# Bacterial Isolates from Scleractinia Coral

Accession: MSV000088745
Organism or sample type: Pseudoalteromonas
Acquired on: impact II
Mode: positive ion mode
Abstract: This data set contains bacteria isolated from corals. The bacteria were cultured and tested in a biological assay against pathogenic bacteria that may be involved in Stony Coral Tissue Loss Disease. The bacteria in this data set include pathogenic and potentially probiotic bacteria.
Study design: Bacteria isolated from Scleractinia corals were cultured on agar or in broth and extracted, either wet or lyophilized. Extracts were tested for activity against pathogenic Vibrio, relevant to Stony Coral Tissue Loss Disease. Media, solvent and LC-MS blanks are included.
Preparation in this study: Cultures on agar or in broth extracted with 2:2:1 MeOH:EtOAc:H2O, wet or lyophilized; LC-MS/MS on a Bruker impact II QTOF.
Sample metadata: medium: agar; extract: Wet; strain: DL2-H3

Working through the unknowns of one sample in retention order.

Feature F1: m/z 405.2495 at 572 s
83.0857 = 21, 97.1014 = 35, 105.0699 = 55 <C8H9+>, 125.0962 = 27,
137.0457 = 999 <C5H5N4O+>, 138.0482 = 66, 387.2387 = 157 <C21H31N4O3+ loss of H2O>, 405.2495 = 379 <C21H33N4O4+ (precursor)>
-> C21H33N4O4+; most likely C21H32N4O4 as [M+H]+. No structure assigned.
Possible structures for C21H32N4O4 [M+H]+ (probability): O=C(O)CCCCCCCCCCCCCCC(=O)n1cnc2c(=O)[nH]cnc21 (in silico), p=7%; CCCCCCC(C(=O)CCCCCCCC(=O)O)n1cnc2c(=O)[nH]cnc21 (in silico), p=3%; not listed, p=90%

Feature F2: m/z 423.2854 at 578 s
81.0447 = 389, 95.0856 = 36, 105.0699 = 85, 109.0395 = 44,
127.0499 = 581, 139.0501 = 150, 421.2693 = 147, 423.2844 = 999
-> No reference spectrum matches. Tentative formulas, best first: C23H39N2O5+, score 0.89. If right, neutral C23H38N2O5, [M+H]+. If C23H39N2O5+: assigned ions: 139.0501 C6H7N2O2+, 127.0499 C5H7N2O2+, 109.0395 C5H5N2O+, 105.0699 C8H9+, 95.0856 C7H11+, 81.0447 C4H5N2+.

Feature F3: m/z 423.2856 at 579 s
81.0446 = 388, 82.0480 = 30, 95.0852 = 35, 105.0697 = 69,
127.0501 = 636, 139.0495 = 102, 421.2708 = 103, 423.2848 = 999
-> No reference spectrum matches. Tentative formulas, best first: C23H39N2O5+, score 0.76. If right, neutral C23H38N2O5, [M+H]+. If C23H39N2O5+: peaks explained: 139.0495 C6H7N2O2+, 127.0501 C5H7N2O2+, 105.0697 C8H9+, 95.0852 C7H11+, 81.0446 C4H5N2+.

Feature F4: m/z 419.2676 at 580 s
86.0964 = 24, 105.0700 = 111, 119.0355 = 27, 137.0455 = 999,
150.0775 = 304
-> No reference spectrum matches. Formula: undetermined. By mass alone: 150.0775 C6H8N5+, 137.0455 C5H5N4O+, 105.0700 C8H9+.

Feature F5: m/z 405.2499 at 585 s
83.0854 = 26, 105.0697 = 382 <C8H9+>, 137.0454 = 999 <C5H5N4O+>, 211.1431 = 57 <C11H19N2O2+ loss of C10H14N2O2>,
387.2400 = 97 <C21H31N4O3+ loss of H2O>, 405.2496 = 397 <C21H33N4O4+ (precursor)>
-> Ion formula probably C21H33N4O4+.

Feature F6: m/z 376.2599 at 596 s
105.0702 = 83 <C8H9+>, 209.1285 = 175 <C11H17N2O2+ loss of C10H17NO>, 233.2018 = 51 <C15H25N2+ loss of C6H9NO3>, 292.2027 = 152 <C16H26N3O2+ loss of C5H8O>,
302.1863 = 120 <C17H24N3O2+ loss of C4H10O>, 376.2598 = 999 <C21H34N3O3+ (precursor)>
-> [M+H]+ of C21H33N3O3; best candidate, uncertain: CC(C)(C)C(=O)Nc1cc(NC(=O)C(C)(C)C)cc(NC(=O)C(C)(C)C)c1.
Possible structures for C21H33N3O3 [M+H]+ (probability): CC(C)(C)C(=O)Nc1cc(NC(=O)C(C)(C)C)cc(NC(=O)C(C)(C)C)c1, p=69%; not listed, p=31%

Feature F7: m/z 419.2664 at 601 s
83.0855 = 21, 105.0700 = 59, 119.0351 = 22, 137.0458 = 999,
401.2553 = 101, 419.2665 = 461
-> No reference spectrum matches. Tentative formulas, best first: C22H35N4O4+, score 0.15. Mass differences fit H2O to 401.2553. By mass alone: 137.0458 C5H5N4O+, 105.0700 C8H9+.

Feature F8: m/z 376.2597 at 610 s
125.0710 = 31 <C6H9N2O+>, 209.1284 = 164 <C11H17N2O2+ loss of C10H17NO>, 218.1287 = 73 <C12H16N3O+ loss of C9H18O2>, 275.1750 = 84 <C16H23N2O2+ loss of C5H11NO>,
292.2019 = 165 <C16H26N3O2+ loss of C5H8O>, 302.1859 = 135 <C17H24N3O2+ loss of C4H10O>, 376.2589 = 999 <C21H34N3O3+ (precursor)>
-> [M+H]+ of C21H33N3O3; best candidate, uncertain: CC(C)(C)C(=O)Nc1cc(NC(=O)C(C)(C)C)cc(NC(=O)C(C)(C)C)c1. Class: Benzene and substituted derivatives.
Possible structures for C21H33N3O3 [M+H]+ (probability): CC(C)(C)C(=O)Nc1cc(NC(=O)C(C)(C)C)cc(NC(=O)C(C)(C)C)c1, p=68%; not listed, p=32%

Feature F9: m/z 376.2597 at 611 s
105.0695 = 25 <C8H9+>, 209.1281 = 141 <C11H17N2O2+ loss of C10H17NO>, 218.1283 = 70 <C12H16N3O+ loss of C9H18O2>, 275.1748 = 74 <C16H23N2O2+ loss of C5H11NO>,
292.2013 = 152 <C16H26N3O2+ loss of C5H8O>, 302.1858 = 127 <C17H24N3O2+ loss of C4H10O>, 376.2584 = 999 <C21H34N3O3+ (precursor)>
-> [M+H]+ of C21H33N3O3; best candidate, uncertain: CC(C)(C)C(=O)Nc1cc(NC(=O)C(C)(C)C)cc(NC(=O)C(C)(C)C)c1. Class: Benzene and substituted derivatives.
Possible structures for C21H33N3O3 [M+H]+ (probability): CC(C)(C)C(=O)Nc1cc(NC(=O)C(C)(C)C)cc(NC(=O)C(C)(C)C)c1, p=67%; not listed, p=33%

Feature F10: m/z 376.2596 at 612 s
126.0546 = 29 <C6H8NO2+>, 209.1281 = 160 <C11H17N2O2+ loss of C10H17NO>, 218.1283 = 76 <C12H16N3O+ loss of C9H18O2>, 275.1752 = 86 <C16H23N2O2+ loss of C5H11NO>,
292.2011 = 179 <C16H26N3O2+ loss of C5H8O>, 302.1853 = 136 <C17H24N3O2+ loss of C4H10O>, 376.2582 = 999 <C21H34N3O3+ (precursor)>
-> [M+H]+ of C21H33N3O3; best candidate, uncertain: CC(C)(C)C(=O)Nc1cc(NC(=O)C(C)(C)C)cc(NC(=O)C(C)(C)C)c1. Class: Benzene and substituted derivatives.
Possible structures for C21H33N3O3 [M+H]+ (probability): CC(C)(C)C(=O)Nc1cc(NC(=O)C(C)(C)C)cc(NC(=O)C(C)(C)C)c1, p=68%; not listed, p=32%

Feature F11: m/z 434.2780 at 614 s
79.0547 = 30, 83.0859 = 29, 95.0855 = 50 <C7H11+>, 97.1014 = 29,
105.0695 = 158 <C8H9+>, 121.0389 = 49 <C6H5N2O+>, 135.0299 = 55 <C5H3N4O+>, 136.0615 = 999 <C5H6N5+>,
139.0500 = 239 <C6H7N2O2+>, 152.0565 = 921 <C5H6N5O+>, 432.2963 = 465, 434.2764 = 571 <C22H36N5O4+ (precursor)>
-> C22H36N5O4+; most likely C22H35N5O4 as [M+H]+. No structure assigned.
Possible structures for C22H35N5O4 [M+H]+ (probability): O=C(O)CCCCCCCCCCCCCCCC(=O)Nc1nc2[nH]cnc2c(=O)[nH]1 (in silico), p=17%; not listed, p=83%

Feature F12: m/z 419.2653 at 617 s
83.0853 = 30, 105.0699 = 149 <C8H9+>, 137.0456 = 999 <C5H5N4O+>, 220.1689 = 64 <C14H22NO+ loss of C8H13N3O3>,
401.2545 = 76 <C22H33N4O3+ loss of H2O>, 419.2649 = 398 <C22H35N4O4+ (precursor)>
-> Ion formula probably C22H35N4O4+. A better scan would help confirm this.
Possible structures for C22H34N4O4 [M+H]+ (probability): CC(C)(C)OC(=O)CC(CCCC1CCCCC1)C1N=C(c2ncccn2)N(O)O1, p=24%; CC(C)(C)OC(=O)CC(CCCC1CCCCC1)C1N=C(c2cncnc2)N(O)O1, p=9%; not listed, p=67%

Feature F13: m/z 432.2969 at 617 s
105.0699 = 112 <C8H9+>, 135.0298 = 22, 136.0616 = 999 <C5H6N5+>, 150.0769 = 63 <C6H8N5+>,
152.0563 = 182 <C5H6N5O+>, 432.2970 = 488 <C23H38N5O3+ (precursor)>
-> C23H38N5O3+; most likely C23H37N5O3 as [M+H]+. No structure assigned. Class: Imidazopyrimidines.
Possible structures for C23H37N5O3 [M+H]+ (probability): O=C(O)CCCCCCCCCCCCCCCCC(=O)Nc1ncnc2nc[nH]c12 (in silico), p=13%; 9-(6-aminopurin-9-yl)-8-oxooctadecanoic acid, CCCCCCCCCC(C(=O)CCCCCCC(=O)O)n1cnc2c(N)ncnc21, p=5%; 10-(6-aminopurin-9-yl)-8-oxooctadecanoic acid, CCCCCCCCC(CC(=O)CCCCCCC(=O)O)n1cnc2c(N)ncnc21, p=3%; not listed, p=79%

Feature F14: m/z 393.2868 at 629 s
105.0696 = 60 <C8H9+>, 209.1278 = 81 <C11H17N2O2+ loss of C10H20N2O>, 233.2024 = 23, 263.1844 = 34,
292.2014 = 123 <C16H26N3O2+ loss of C5H11NO>, 302.1861 = 151 <C19H26O3+•>, 376.2594 = 999 <C21H34N3O3+ loss of NH3>, 391.3022 = 35
-> [M+NH4]+ of C21H33N3O3; best candidate, uncertain: CC(C)(C)C(=O)Nc1cc(NC(=O)C(C)(C)C)cc(NC(=O)C(C)(C)C)c1. Class: Benzene and substituted derivatives.
Possible structures for C21H33N3O3 [M+NH4]+ (probability): CC(C)(C)C(=O)Nc1cc(NC(=O)C(C)(C)C)cc(NC(=O)C(C)(C)C)c1, p=63%; N-[3,5-bis(2-methylbutanoylamino)phenyl]-2-methylbutanamide, CCC(C)C(=O)Nc1cc(NC(=O)C(C)CC)cc(NC(=O)C(C)CC)c1, p=5%; not listed, p=32%

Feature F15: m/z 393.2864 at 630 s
105.0702 = 42 <C8H9+>, 209.1282 = 75 <C11H17N2O2+ loss of C10H20N2O>, 218.1286 = 27, 292.2014 = 119 <C16H26N3O2+ loss of C5H11NO>,
302.1859 = 168, 376.2589 = 999 <C21H34N3O3+ loss of NH3>
-> [M+NH4]+ of C21H33N3O3; best candidate, uncertain: CC(C)(C)C(=O)Nc1cc(NC(=O)C(C)(C)C)cc(NC(=O)C(C)(C)C)c1. Class: Benzene and substituted derivatives.
Possible structures for C21H33N3O3 [M+NH4]+ (probability): CC(C)(C)C(=O)Nc1cc(NC(=O)C(C)(C)C)cc(NC(=O)C(C)(C)C)c1, p=64%; N-[3,5-bis(2-methylbutanoylamino)phenyl]-2-methylbutanamide, CCC(C)C(=O)Nc1cc(NC(=O)C(C)CC)cc(NC(=O)C(C)CC)c1, p=5%; not listed, p=31%

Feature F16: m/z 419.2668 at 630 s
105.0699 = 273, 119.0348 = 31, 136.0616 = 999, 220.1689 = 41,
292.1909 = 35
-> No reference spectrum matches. Formula: undetermined. By mass alone: 136.0616 C5H6N5+, 105.0699 C8H9+.

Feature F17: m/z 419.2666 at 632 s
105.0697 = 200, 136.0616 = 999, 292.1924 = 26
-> Ion formula probably C22H35N4O4+. A better scan would help confirm this.

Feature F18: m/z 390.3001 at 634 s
105.0700 = 917 <C8H9+>, 209.1297 = 36, 262.1803 = 999 <C16H24NO2+ loss of C8H16O>, 292.2022 = 59,
390.3002 = 567 <C24H40NO3+ (precursor)>
-> C24H40NO3+; most likely C24H39NO3 as [M+H]+. No structure assigned.

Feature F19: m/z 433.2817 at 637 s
105.0699 = 54 <C8H9+>, 137.0456 = 999 <C5H5N4O+>, 415.2701 = 182 <C23H35N4O3+ loss of H2O>, 433.2813 = 373 <C23H37N4O4+ (precursor)>
-> Ion formula probably C23H37N4O4+.
